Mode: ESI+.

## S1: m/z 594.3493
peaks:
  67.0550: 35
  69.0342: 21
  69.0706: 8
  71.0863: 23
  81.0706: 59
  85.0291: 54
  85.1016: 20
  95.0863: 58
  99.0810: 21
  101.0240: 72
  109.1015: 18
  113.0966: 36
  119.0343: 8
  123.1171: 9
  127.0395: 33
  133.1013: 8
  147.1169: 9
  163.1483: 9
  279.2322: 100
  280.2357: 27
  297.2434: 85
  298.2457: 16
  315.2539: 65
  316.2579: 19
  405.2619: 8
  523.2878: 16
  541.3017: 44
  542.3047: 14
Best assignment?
Ion C28H52NO12+, likely [M+NH4]+ of C28H48O12; structure open. It comes off at 18.4 min.
Peaks:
- 315.2539: C18H35O4+
- 297.2434: C18H33O3+
- 163.1483: C12H19+
- 147.1169: C11H15+
- 133.1013: C10H13+
- 127.0395: C6H7O3+
- 123.1171: C9H15+
- 119.0343: C4H7O4+
- 113.0966: C7H13O+
- 109.1015: C8H13+
- 101.0240: C4H5O3+
- 99.0810: C6H11O+
- 95.0863: C7H11+
- 85.1016: C6H13+
- 85.0291: C4H5O2+
- 81.0706: C6H9+
- 71.0863: C5H11+
- 69.0706: C5H9+
- 69.0342: C4H5O+
- 67.0550: C5H7+

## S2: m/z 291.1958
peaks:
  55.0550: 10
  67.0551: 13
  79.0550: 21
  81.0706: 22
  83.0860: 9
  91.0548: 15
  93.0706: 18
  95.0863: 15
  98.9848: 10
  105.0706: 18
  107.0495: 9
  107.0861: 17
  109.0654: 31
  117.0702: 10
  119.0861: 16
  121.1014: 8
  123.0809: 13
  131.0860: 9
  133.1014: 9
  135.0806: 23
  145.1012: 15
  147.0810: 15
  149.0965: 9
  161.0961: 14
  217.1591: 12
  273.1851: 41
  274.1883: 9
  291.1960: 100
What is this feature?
Ion formula C18H27O3+; adduct and structure open. It comes off at 18.5 min.
Peaks:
- 291.1960: C18H27O3+ (precursor)
- 217.1591: C15H21O+ (C3H6O2 lost)
- 161.0961: C11H13O+
- 149.0965: C10H13O+
- 147.0810: C10H11O+
- 145.1012: C11H13+
- 135.0806: C9H11O+
- 133.1014: C10H13+
- 131.0860: C10H11+
- 123.0809: C8H11O+
- 121.1014: C9H13+
- 119.0861: C9H11+
- 117.0702: C9H9+
- 109.0654: C7H9O+
- 107.0861: C8H11+
- 107.0495: C7H7O+
- 105.0706: C8H9+
- 95.0863: C7H11+
- 93.0706: C7H9+
- 91.0548: C7H7+
- 83.0860: C6H11+
- 81.0706: C6H9+
- 79.0550: C6H7+
- 67.0551: C5H7+
- 55.0550: C4H7+

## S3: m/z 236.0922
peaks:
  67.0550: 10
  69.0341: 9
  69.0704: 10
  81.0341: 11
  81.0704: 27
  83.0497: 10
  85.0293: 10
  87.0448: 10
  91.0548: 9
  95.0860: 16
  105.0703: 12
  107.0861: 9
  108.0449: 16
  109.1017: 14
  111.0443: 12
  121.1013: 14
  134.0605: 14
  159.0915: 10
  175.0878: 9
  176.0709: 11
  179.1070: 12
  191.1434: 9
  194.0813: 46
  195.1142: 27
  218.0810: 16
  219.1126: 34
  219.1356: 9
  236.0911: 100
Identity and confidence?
Mass differences fit C2H2O to 194.0813, C2H4O2 to 176.0709. Small ions: 121.1013 C9H13+, 111.0443 C6H7O2+, 109.1017 C8H13+, 108.0449 C6H6NO+, 107.0861 C8H11+, 105.0703 C8H9+, 95.0860 C7H11+, 91.0548 C7H7+, 87.0448 C4H7O2+, 85.0293 C4H5O2+, 83.0497 C5H7O+, 81.0704 C6H9+, 81.0341 C5H5O+, 69.0704 C5H9+, 69.0341 C4H5O+, 67.0550 C5H7+. No formula scored well. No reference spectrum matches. It comes off at 18.7 min.

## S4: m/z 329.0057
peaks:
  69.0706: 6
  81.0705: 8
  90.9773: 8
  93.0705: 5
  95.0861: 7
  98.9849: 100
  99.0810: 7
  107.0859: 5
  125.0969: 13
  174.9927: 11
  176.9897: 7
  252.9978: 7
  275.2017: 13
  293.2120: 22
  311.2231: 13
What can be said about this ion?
Small ions: 125.0969 C8H13O+, 99.0810 C6H11O+, 95.0861 C7H11+, 93.0705 C7H9+, 81.0705 C6H9+, 69.0706 C5H9+. No formula scored well. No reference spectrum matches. It comes off at 18.9 min.

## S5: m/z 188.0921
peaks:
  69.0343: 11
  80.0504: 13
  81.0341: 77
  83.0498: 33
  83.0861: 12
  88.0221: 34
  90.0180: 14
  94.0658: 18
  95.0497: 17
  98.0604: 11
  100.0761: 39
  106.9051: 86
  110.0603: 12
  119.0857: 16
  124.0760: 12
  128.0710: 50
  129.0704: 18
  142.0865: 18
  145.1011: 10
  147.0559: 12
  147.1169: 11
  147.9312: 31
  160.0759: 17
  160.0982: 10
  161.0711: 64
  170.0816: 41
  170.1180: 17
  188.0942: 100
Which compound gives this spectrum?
Ion formula C8H14NO4+; adduct and structure open. It comes off at 18.9 min.
Peaks:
- 188.0942: C8H14NO4+ (precursor)
- 170.0816: C8H12NO3+ (H2O lost)
- 160.0982: C7H14NO3+ (CO lost)
- 142.0865: C7H12NO2+ (CH2O2 lost)
- 128.0710: C6H10NO2+ (C2H4O2 lost)
- 124.0760: C7H10NO+ (CH2O2 + H2O lost)
- 110.0603: C6H8NO+ (C2H6O3 lost)
- 100.0761: C5H10NO+ (C3H4O3 lost)
- 98.0604: C5H8NO+ (C3H6O3 lost)
- 95.0497: C6H7O+ (C2H7NO3 lost)
- 94.0658: C6H8N+ (C2H6O4 lost)
- 83.0861: C6H11+
- 83.0498: C5H7O+
- 81.0341: C5H5O+
- 80.0504: C5H6N+
- 69.0343: C4H5O+

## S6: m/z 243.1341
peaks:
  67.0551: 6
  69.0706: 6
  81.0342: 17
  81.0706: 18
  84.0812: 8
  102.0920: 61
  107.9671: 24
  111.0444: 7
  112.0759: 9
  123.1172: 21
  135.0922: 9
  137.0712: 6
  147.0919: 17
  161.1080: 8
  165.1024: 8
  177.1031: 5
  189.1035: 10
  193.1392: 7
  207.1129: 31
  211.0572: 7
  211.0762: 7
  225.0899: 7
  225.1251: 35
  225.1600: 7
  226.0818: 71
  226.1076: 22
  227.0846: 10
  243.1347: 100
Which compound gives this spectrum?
Best ion formula, uncertain: C11H19N2O4+. The call may need more than this one scan. It comes off at 19.0 min.
Peaks:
- 243.1347: C11H19N2O4+ (precursor)
- 225.1251: C11H17N2O3+ (H2O lost)
- 207.1129: C11H15N2O2+ (2 H2O lost)
- 189.1035: C11H13N2O+ (3 H2O lost)
- 177.1031: C10H13N2O+ (CH6O3 lost)
- 165.1024: C9H13N2O+ (C2H6O3 lost)
- 161.1080: C10H13N2+ (CH6O4 lost)
- 147.0919: C9H11N2+ (C2H8O4 lost)
- 137.0712: C7H9N2O+
- 135.0922: C8H11N2+
- 123.1172: C9H15+
- 112.0759: C6H10NO+
- 111.0444: C6H7O2+
- 102.0920: C5H12NO+
- 84.0812: C5H10N+
- 81.0706: C6H9+
- 81.0342: C5H5O+
- 69.0706: C5H9+
- 67.0551: C5H7+

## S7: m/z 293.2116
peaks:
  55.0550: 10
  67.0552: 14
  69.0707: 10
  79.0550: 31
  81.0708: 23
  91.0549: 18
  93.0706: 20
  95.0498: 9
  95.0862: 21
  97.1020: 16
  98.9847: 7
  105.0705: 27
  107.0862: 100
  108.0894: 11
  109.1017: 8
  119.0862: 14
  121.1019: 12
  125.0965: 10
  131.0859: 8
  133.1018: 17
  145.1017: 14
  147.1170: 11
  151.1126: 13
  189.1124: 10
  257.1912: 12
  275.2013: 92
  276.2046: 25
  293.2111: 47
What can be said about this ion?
Tentatively the lipid FA 18:4;O (C18H28O3, [M+H]+). It comes off at 19.3 min.
Peaks:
- 293.2111: C18H29O3+ (precursor)
- 275.2013: C18H27O2+ (H2O lost)
- 257.1912: C18H25O+ (2 H2O lost)
- 151.1126: C10H15O+
- 147.1170: C11H15+
- 145.1017: C11H13+
- 133.1018: C10H13+
- 131.0859: C10H11+
- 125.0965: C8H13O+
- 121.1019: C9H13+
- 119.0862: C9H11+
- 109.1017: C8H13+
- 107.0862: C8H11+
- 105.0705: C8H9+
- 97.1020: C7H13+
- 95.0862: C7H11+
- 95.0498: C6H7O+
- 93.0706: C7H9+
- 91.0549: C7H7+
- 81.0708: C6H9+
- 79.0550: C6H7+
- 69.0707: C5H9+
- 67.0552: C5H7+
- 55.0550: C4H7+

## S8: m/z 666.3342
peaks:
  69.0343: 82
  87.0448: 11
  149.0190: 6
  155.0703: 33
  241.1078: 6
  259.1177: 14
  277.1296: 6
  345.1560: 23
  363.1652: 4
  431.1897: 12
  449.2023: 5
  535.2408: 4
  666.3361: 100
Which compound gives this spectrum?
Small ions: 87.0448 C4H7O2+, 69.0343 C4H5O+. No formula scored well. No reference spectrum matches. It comes off at 19.4 min.

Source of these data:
Sample origin: Cyrtopodium glutiniferum
Instrument: Q Exactive Plus
Study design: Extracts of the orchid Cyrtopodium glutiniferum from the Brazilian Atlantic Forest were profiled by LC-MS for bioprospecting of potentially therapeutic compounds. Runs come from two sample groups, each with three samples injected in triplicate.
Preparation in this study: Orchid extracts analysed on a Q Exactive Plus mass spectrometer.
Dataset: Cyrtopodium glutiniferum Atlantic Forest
